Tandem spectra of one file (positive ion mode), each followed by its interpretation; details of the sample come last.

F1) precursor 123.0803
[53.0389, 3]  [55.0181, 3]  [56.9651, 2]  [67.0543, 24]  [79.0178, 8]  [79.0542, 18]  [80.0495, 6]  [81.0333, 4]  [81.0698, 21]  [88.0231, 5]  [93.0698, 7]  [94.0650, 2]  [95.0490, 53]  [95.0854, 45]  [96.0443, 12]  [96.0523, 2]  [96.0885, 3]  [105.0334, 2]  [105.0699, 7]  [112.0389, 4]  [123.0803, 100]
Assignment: C8H11O+; most likely C8H10O as [M+H]+. No structure assigned. Confidence 0.85. Eluted at 127 s.
Assigned peaks: 53.0389 C4H5+ loss of C4H6O; 55.0181 C3H3O+ loss of C5H8; 67.0543 C5H7+ loss of C3H4O; 79.0178 C5H3O+ loss of C3H8; 79.0542 C6H7+ loss of C2H4O; 81.0333 C5H5O+ loss of C3H6; 81.0698 C6H9+ loss of C2H2O; 93.0698 C7H9+ loss of CH2O; 95.0490 C6H7O+ loss of C2H4; 95.0854 C7H11+ loss of CO; 105.0699 C8H9+ loss of H2O; 123.0803 C8H11O+ precursor

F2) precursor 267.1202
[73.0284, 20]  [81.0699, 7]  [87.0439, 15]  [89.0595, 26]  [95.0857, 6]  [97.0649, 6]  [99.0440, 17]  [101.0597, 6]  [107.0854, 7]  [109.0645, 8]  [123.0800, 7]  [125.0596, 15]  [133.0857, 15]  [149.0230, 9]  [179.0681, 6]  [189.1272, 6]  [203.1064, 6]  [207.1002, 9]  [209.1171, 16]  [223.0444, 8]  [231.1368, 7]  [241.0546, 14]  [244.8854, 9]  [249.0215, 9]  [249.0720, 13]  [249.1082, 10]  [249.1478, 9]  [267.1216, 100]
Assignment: Precursor loses C2H4O2 to 207.1002. Low-mass fragments fit 133.0857 C6H13O3+, 125.0596 C7H9O2+, 123.0800 C8H11O+, 109.0645 C7H9O+, 107.0854 C8H11+, 101.0597 C5H9O2+, 99.0440 C5H7O2+, 97.0649 C6H9O+, 95.0857 C7H11+, 89.0595 C4H9O2+, 87.0439 C4H7O2+, 81.0699 C6H9+, 73.0284 C3H5O2+. Often a marker: 133.0857 (polyethylene glycol unit), 89.0595 (polyethylene glycol unit); isomers are possible. Eluted at 128 s.

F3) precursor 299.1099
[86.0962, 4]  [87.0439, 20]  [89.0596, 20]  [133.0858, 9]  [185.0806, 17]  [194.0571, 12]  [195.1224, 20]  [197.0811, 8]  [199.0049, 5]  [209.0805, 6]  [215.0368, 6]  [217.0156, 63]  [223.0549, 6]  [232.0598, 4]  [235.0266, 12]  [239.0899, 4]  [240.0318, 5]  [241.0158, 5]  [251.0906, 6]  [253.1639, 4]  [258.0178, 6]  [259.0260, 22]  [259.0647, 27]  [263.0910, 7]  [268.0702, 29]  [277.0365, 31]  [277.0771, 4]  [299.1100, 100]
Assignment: Ion formula probably C12H20NaO7+. The call may need more than this one scan. Eluted at 129 s.

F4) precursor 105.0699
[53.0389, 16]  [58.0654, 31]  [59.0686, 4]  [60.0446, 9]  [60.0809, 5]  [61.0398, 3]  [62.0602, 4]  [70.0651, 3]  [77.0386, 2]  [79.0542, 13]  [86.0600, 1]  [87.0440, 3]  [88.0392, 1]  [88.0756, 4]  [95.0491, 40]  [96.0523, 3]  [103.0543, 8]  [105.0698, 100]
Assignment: Ion formula C8H9+; adduct and structure open. Eluted at 131 s.

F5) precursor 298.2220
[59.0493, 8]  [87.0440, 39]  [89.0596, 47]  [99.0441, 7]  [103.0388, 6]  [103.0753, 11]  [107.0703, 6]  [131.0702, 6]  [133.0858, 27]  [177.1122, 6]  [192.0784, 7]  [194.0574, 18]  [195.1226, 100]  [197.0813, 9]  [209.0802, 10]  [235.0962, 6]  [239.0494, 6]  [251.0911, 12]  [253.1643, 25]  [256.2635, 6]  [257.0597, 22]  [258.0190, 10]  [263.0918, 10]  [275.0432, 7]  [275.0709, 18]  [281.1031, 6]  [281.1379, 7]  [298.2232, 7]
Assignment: C13H32NO6+; most likely C13H28O6 as [M+NH4]+. No structure assigned. Confidence 0.89. Eluted at 132 s.
Assigned peaks: 59.0493 C3H7O+; 87.0440 C4H7O2+; 89.0596 C4H9O2+; 99.0441 C5H7O2+; 103.0388 C4H7O3+; 103.0753 C5H11O2+; 107.0703 C4H11O3+; 131.0702 C6H11O3+; 133.0858 C6H13O3+; 195.1226 C8H19O5+; 253.1643 C11H25O6+ loss of C2H7N; 298.2232 C13H32NO6+ precursor

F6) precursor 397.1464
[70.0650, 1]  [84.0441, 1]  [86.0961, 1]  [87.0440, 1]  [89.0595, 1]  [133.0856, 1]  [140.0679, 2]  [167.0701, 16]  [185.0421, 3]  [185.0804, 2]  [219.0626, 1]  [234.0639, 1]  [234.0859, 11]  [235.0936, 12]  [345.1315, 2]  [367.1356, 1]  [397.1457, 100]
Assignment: [M+Na]+ of C17H26O9; a weak lead is Dihydrosyringin, COc1cc(CCCO)cc(OC)c1OC1OC(CO)C(O)C(O)C1O or something close to it. Confidence 0.51. Eluted at 134 s.
Possible structures for C17H26O9 [M+Na]+ (probability): Dihydrosyringin, COc1cc(CCCO)cc(OC)c1OC1OC(CO)C(O)C(O)C1O: 0.41; other: 0.59
Assigned peaks: 89.0595 C4H9O2+; 167.0701 C9H11O3+; 185.0421 C6H10NaO5+; 185.0804 C9H13O4+; 234.0859 C11H15NaO4+•; 235.0936 C11H16NaO4+; 397.1457 C17H26NaO9+ precursor

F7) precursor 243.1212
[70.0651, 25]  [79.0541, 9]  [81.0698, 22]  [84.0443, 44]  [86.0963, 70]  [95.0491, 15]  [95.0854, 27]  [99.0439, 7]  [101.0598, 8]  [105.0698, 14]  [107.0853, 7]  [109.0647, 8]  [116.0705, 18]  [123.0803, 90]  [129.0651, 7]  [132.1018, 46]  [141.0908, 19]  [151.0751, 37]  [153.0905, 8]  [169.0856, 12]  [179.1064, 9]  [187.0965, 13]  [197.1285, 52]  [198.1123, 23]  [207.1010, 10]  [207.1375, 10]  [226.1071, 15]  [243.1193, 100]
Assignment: Precursor loses 2 H2O to 207.1010, CH2O2 + H2O to 179.1064, C6H10O5 to 81.0698. Low-mass fragments fit 141.0908 C8H13O2+, 132.1018 C6H14NO2+, 123.0803 C8H11O+, 109.0647 C7H9O+, 107.0853 C8H11+, 105.0698 C8H9+, 101.0598 C5H9O2+, 99.0439 C5H7O2+, 95.0854 C7H11+, 95.0491 C6H7O+, 86.0963 C5H12N+, 84.0443 C4H6NO+, 81.0698 C6H9+, 79.0541 C6H7+, 70.0651 C4H8N+. Often a marker: 86.0963 (leucine or isoleucine immonium), 84.0443 (glutamate or glutamine fragment), 70.0651 (proline immonium); isomers are possible. Eluted at 134 s.

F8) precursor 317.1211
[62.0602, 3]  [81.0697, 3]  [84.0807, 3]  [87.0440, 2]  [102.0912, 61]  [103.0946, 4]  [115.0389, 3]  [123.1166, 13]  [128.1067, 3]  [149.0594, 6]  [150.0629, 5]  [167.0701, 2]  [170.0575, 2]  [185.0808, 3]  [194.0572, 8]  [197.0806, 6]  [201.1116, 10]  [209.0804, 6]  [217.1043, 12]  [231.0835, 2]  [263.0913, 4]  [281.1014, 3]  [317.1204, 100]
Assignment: Low-mass fragments fit 123.1166 C9H15+, 115.0389 C5H7O3+, 102.0912 C5H12NO+, 81.0697 C6H9+, 62.0602 C2H8NO+. Eluted at 134 s.

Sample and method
Source given for the study: built environment
MS platform: Q Exactive
Method: C18 positive ESI Q Exactive Plus
Extract: 50% ethanol
Material: metal surface swab
Surface location: stair_handrail
Setting: research building
Dataset: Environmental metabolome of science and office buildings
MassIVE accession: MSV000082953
